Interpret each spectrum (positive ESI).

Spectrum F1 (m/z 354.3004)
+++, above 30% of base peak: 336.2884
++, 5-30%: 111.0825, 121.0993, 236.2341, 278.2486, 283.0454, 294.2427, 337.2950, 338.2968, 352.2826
Likely formula C21H39NO3 ([M+H]+, ion C21H40NO3+). Retention time: 5.2 min.
Peak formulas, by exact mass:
  m/z 294.2427 C18H32NO2+ loss of C3H8O
  m/z 336.2884 C21H38NO2+ loss of H2O

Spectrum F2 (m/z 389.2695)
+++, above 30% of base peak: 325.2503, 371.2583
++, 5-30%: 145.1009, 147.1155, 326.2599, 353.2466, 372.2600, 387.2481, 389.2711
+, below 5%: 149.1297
[M+H]+ of C24H36O4; a weak lead is 3,12-Diketocholanic acid, CC(CCC(=O)O)C1CCC2C3CCC4CC(=O)CCC4(C)C3CC(=O)C12C or something close to it. Retention time: 5.2 min.
Ranked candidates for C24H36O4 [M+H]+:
  0.32 3,12-Diketocholanic acid, CC(CCC(=O)O)C1CCC2C3CCC4CC(=O)CCC4(C)C3CC(=O)C12C
  0.05 7,12-Dioxo-5beta-cholan-24-oic acid, CC(CCC(=O)O)C1CCC2C3C(=O)CC4CCCCC4(C)C3CC(=O)C12C
  0.63 not listed
Peak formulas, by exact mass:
  m/z 145.1009 C11H13+
  m/z 147.1155 C11H15+
  m/z 325.2503 C23H33O+ loss of CH2O2 + H2O
  m/z 353.2466 C24H33O2+ loss of 2 H2O
  m/z 371.2583 C24H35O3+ loss of H2O
  m/z 389.2711 C24H37O4+ precursor

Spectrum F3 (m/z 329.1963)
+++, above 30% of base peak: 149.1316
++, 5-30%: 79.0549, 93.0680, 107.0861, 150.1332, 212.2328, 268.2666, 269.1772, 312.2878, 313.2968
The ion is C17H29O6+. This scan alone may not settle the call. Retention time: 5.3 min.
Peak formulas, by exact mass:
  m/z 79.0549 C6H7+
  m/z 107.0861 C8H11+
  m/z 149.1316 C11H17+

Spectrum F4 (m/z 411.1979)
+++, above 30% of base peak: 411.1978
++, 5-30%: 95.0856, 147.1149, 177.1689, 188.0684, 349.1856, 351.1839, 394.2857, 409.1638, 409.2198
Tentative composition C19H32NaO8+. This scan alone may not settle the call. Retention time: 5.2 min.

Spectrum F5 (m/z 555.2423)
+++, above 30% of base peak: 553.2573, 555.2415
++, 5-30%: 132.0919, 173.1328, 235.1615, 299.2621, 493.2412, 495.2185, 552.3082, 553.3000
Tentative composition C25H40NaO12+. This scan alone may not settle the call. Retention time: 5.1 min.

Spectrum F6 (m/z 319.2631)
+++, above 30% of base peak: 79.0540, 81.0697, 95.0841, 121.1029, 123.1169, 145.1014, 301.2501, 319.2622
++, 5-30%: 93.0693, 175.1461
The ion is C21H35O2+. Retention time: 5.4 min.

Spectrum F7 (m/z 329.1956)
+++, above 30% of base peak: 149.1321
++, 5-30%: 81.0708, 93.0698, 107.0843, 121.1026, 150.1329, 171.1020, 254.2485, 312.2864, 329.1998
The ion is C17H29O6+. This scan alone may not settle the call. Retention time: 5.3 min.
Peak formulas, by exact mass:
  m/z 93.0698 C7H9+
  m/z 107.0843 C8H11+
  m/z 149.1321 C11H17+
  m/z 171.1020 C9H15O3+

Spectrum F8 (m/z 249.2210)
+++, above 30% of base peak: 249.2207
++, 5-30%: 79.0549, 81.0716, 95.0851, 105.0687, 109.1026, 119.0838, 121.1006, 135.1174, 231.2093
Likely formula C17H28O ([M+H]+, ion C17H29O+). Retention time: 5.3 min.

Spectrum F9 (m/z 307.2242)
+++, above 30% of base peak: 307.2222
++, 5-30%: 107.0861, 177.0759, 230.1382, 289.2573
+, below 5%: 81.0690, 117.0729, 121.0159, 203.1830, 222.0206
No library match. No confident formula. Low-mass fragments fit 107.0861 C8H11+, 81.0690 C6H9+. Retention time: 5.2 min.

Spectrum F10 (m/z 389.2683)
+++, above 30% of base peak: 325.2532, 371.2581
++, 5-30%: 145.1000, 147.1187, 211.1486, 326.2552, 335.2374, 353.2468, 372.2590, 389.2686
[M+H]+ of C24H36O4; a weak lead is 3,12-Diketocholanic acid, CC(CCC(=O)O)C1CCC2C3CCC4CC(=O)CCC4(C)C3CC(=O)C12C or something close to it. Retention time: 5.2 min.
Ranked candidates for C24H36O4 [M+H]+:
  0.32 3,12-Diketocholanic acid, CC(CCC(=O)O)C1CCC2C3CCC4CC(=O)CCC4(C)C3CC(=O)C12C
  0.05 7,12-Dioxo-5beta-cholan-24-oic acid, CC(CCC(=O)O)C1CCC2C3C(=O)CC4CCCCC4(C)C3CC(=O)C12C
  0.63 not listed
Peak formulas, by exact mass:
  m/z 145.1000 C11H13+
  m/z 211.1486 C16H19+
  m/z 325.2532 C23H33O+ loss of CH2O2 + H2O
  m/z 335.2374 C24H31O+ loss of 3 H2O
  m/z 353.2468 C24H33O2+ loss of 2 H2O
  m/z 371.2581 C24H35O3+ loss of H2O
  m/z 389.2686 C24H37O4+ precursor

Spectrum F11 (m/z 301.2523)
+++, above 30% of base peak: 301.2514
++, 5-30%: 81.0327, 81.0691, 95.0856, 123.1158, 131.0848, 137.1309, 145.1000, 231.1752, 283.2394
The ion is C21H33O+. This scan alone may not settle the call. Retention time: 5.5 min.
Ranked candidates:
  0.44 Allylestrenol, C=CCC1(O)CCC2C3CCC4=CCCCC4C3CCC21C as [M+H]+
  0.04 Pregnanetriol, CC(O)C1(O)CCC2C3CCC4CC(O)CCC4(C)C3CCC21C as [M+H-2H2O]+
  0.03 CCC1(O)CCC2C3C=C(C)C4=CCCCC4C3CCC21C as [M+H]+
  0.49 not listed
Peak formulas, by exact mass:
  m/z 81.0327 C5H5O+
  m/z 81.0691 C6H9+
  m/z 95.0856 C7H11+
  m/z 123.1158 C9H15+
  m/z 131.0848 C10H11+
  m/z 137.1309 C10H17+
  m/z 145.1000 C11H13+
  m/z 283.2394 C21H31+ loss of H2O
  m/z 301.2514 C21H33O+ precursor

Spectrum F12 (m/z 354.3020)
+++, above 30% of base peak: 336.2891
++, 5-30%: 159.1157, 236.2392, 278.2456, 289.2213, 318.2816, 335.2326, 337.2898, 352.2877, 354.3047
The ion is C21H40NO3+. This scan alone may not settle the call. Retention time: 5.2 min.
Peak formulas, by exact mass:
  m/z 159.1157 C12H15+
  m/z 278.2456 C18H32NO+ loss of C3H8O2
  m/z 336.2891 C21H38NO2+ loss of H2O

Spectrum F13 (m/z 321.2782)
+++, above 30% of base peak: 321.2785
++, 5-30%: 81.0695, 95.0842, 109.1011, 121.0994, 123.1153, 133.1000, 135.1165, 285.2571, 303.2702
Tentatively the lipid FA 21:3 (C21H36O2, [M+H]+). Retention time: 5.3 min.

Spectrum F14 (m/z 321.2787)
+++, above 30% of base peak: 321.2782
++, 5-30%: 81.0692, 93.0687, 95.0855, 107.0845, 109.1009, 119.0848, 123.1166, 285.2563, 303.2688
Tentatively the lipid FA 21:3 (C21H36O2, [M+H]+). Retention time: 5.4 min.
Peak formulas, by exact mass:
  m/z 81.0692 C6H9+
  m/z 93.0687 C7H9+
  m/z 95.0855 C7H11+
  m/z 107.0845 C8H11+
  m/z 109.1009 C8H13+
  m/z 119.0848 C9H11+
  m/z 123.1166 C9H15+
  m/z 285.2563 C21H33+ loss of 2 H2O
  m/z 303.2688 C21H35O+ loss of H2O
  m/z 321.2782 C21H37O2+ precursor

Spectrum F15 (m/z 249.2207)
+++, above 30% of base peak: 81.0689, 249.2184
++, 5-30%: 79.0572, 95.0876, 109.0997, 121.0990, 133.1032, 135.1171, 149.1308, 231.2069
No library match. No confident formula. Low-mass fragments fit 135.1171 C10H15+, 81.0689 C6H9+. Retention time: 5.2 min.

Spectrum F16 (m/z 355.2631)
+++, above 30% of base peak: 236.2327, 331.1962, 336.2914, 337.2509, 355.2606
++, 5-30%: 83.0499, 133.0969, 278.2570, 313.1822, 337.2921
Tentative composition C24H35O2+. Much of the strong signal is not assigned to this ion. Retention time: 5.4 min.

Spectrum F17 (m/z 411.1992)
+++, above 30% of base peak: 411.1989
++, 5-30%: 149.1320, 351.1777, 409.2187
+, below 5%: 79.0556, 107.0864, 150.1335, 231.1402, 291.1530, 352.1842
Tentative composition C19H32NaO8+. This scan alone may not settle the call. Retention time: 5.3 min.
Peak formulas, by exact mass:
  m/z 149.1320 C11H17+
  m/z 411.1989 C19H32NaO8+ precursor

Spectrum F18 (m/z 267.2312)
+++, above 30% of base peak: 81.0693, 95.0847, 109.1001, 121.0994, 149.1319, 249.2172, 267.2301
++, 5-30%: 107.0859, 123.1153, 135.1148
The ion is C17H31O2+. This scan alone may not settle the call. Retention time: 5.3 min.
Peak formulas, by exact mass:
  m/z 81.0693 C6H9+
  m/z 95.0847 C7H11+
  m/z 107.0859 C8H11+
  m/z 109.1001 C8H13+
  m/z 149.1319 C11H17+
  m/z 267.2301 C17H31O2+ precursor

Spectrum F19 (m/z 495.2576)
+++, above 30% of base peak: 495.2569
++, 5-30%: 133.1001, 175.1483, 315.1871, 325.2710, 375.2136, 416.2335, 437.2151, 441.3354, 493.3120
Tentative composition C24H40NaO9+. This scan alone may not settle the call. Retention time: 5.4 min.

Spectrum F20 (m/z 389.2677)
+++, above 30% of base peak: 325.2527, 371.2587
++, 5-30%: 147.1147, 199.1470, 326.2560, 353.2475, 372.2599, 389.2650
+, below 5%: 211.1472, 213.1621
[M+H]+ of C24H36O4; a weak lead is 3,12-Diketocholanic acid, CC(CCC(=O)O)C1CCC2C3CCC4CC(=O)CCC4(C)C3CC(=O)C12C or something close to it. Retention time: 5.2 min.
Ranked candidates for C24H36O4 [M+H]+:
  0.32 3,12-Diketocholanic acid, CC(CCC(=O)O)C1CCC2C3CCC4CC(=O)CCC4(C)C3CC(=O)C12C
  0.05 7,12-Dioxo-5beta-cholan-24-oic acid, CC(CCC(=O)O)C1CCC2C3C(=O)CC4CCCCC4(C)C3CC(=O)C12C
  0.63 not listed
Peak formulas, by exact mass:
  m/z 199.1470 C15H19+
  m/z 211.1472 C16H19+
  m/z 213.1621 C16H21+
  m/z 325.2527 C23H33O+ loss of CH2O2 + H2O
  m/z 353.2475 C24H33O2+ loss of 2 H2O
  m/z 371.2587 C24H35O3+ loss of H2O
  m/z 389.2650 C24H37O4+ precursor

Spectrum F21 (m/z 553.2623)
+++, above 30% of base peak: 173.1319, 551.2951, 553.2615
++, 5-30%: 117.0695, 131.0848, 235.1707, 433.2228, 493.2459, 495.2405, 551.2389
Tentative composition C26H42NaO11+. This scan alone may not settle the call. Retention time: 5.2 min.

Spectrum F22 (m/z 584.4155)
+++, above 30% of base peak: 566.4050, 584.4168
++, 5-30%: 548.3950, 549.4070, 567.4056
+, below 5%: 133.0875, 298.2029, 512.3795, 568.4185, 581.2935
Tentative composition C32H58NO8+. This scan alone may not settle the call. Retention time: 5.2 min.
Ranked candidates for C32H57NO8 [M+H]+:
  0.07 COC1CC2CC(O)CCC2(C)C2CCC3(C)C(C(C)CCC(=O)N(C)CC(O)C(O)C(O)C(O)CO)CCC3C12
  0.06 CC1CCC(OC(O)CC2CC(N(C)C)C3CC4CC5CC(C)C(C(C)O)C(O)C5(O)C(O)C4C(O)C3C2O)CC1
  0.87 not listed
Peak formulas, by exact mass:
  m/z 548.3950 C32H54NO6+ loss of 2 H2O
  m/z 566.4050 C32H56NO7+ loss of H2O
  m/z 584.4168 C32H58NO8+ precursor

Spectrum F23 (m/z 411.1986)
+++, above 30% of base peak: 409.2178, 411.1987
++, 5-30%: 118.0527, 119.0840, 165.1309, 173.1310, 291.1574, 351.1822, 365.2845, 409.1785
Tentative composition C19H32NaO8+. Retention time: 5.2 min.

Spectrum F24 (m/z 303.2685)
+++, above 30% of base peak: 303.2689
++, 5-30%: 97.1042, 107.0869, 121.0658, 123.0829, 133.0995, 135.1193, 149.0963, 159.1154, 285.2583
The ion is C21H35O+. Retention time: 5.4 min.

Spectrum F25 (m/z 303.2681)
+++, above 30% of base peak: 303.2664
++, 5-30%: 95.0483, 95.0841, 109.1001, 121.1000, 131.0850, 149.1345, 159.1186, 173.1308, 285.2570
The ion is C21H35O+. Retention time: 5.4 min.

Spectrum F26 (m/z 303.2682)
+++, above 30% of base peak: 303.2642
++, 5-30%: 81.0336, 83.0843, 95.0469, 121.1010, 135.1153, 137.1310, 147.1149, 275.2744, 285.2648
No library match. No confident formula. Low-mass fragments fit 121.1010 C9H13+, 83.0843 C6H11+, 81.0336 C5H5O+. Retention time: 5.4 min.

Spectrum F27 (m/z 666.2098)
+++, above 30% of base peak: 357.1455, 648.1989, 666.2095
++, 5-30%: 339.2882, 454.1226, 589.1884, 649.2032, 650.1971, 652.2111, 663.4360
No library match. Candidate ion formulas, none certain: C30H37FN3O11S+ 0.80; C22H41N3O18P+ 0.20. If right, neutral C30H36FN3O11S, [M+H]+. Precursor loses H2O to 648.1989. Retention time: 5.2 min.

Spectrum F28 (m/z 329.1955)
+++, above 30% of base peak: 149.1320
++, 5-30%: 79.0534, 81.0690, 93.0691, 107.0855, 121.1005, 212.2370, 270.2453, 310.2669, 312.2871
Likely formula C17H28O6 ([M+H]+, ion C17H29O6+). Retention time: 5.3 min.
Peak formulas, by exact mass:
  m/z 79.0534 C6H7+
  m/z 81.0690 C6H9+
  m/z 93.0691 C7H9+
  m/z 107.0855 C8H11+
  m/z 121.1005 C9H13+
  m/z 149.1320 C11H17+

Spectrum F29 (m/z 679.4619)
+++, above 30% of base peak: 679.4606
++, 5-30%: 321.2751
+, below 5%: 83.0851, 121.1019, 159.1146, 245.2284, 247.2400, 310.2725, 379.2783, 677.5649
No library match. No confident formula. Low-mass fragments fit 83.0851 C6H11+. Retention time: 5.4 min.

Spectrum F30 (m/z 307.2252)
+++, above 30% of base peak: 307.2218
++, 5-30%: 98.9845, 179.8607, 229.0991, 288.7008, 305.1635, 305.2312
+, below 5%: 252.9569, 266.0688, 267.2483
The ion is C17H32NaO3+. This ion alone may not settle the call. Retention time: 5.3 min.

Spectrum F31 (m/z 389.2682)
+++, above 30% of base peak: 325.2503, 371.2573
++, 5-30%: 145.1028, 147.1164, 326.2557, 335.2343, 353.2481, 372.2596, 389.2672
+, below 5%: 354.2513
[M+H]+ of C24H36O4; a weak lead is 3,12-Diketocholanic acid, CC(CCC(=O)O)C1CCC2C3CCC4CC(=O)CCC4(C)C3CC(=O)C12C or something close to it. Retention time: 5.2 min.
Ranked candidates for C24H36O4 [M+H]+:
  0.32 3,12-Diketocholanic acid, CC(CCC(=O)O)C1CCC2C3CCC4CC(=O)CCC4(C)C3CC(=O)C12C
  0.05 7,12-Dioxo-5beta-cholan-24-oic acid, CC(CCC(=O)O)C1CCC2C3C(=O)CC4CCCCC4(C)C3CC(=O)C12C
  0.63 not listed
Peak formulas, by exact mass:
  m/z 147.1164 C11H15+
  m/z 325.2503 C23H33O+ loss of CH2O2 + H2O
  m/z 335.2343 C24H31O+ loss of 3 H2O
  m/z 353.2481 C24H33O2+ loss of 2 H2O
  m/z 371.2573 C24H35O3+ loss of H2O

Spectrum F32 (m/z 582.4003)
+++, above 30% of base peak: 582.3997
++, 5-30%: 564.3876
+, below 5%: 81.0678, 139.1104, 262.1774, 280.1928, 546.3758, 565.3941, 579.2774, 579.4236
Tentative composition C32H56NO8+. Retention time: 5.4 min.
Peak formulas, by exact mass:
  m/z 139.1104 C9H15O+
  m/z 546.3758 C32H52NO6+ loss of 2 H2O
  m/z 564.3876 C32H54NO7+ loss of H2O
  m/z 565.3941 C32H55NO7+•
  m/z 582.3997 C32H56NO8+ precursor

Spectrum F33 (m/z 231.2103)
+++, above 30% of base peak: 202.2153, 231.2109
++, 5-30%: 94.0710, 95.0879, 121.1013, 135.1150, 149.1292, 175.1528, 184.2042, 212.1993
Tentative composition C17H27+. This scan alone may not settle the call. Retention time: 5.3 min.

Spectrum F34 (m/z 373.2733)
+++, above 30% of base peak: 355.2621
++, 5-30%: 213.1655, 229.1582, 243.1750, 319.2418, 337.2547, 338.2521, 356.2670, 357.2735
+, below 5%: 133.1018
The ion is C24H37O3+. This scan alone may not settle the call. Retention time: 5.4 min.
Peak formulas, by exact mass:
  m/z 229.1582 C16H21O+
  m/z 319.2418 C24H31+ loss of 3 H2O
  m/z 355.2621 C24H35O2+ loss of H2O

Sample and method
Organism: Homo sapiens
Mass spectrometer: maXis
Study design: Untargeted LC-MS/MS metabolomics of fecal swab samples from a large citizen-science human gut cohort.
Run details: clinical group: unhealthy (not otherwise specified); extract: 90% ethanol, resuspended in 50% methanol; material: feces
Project: AmericanGut3K dataset
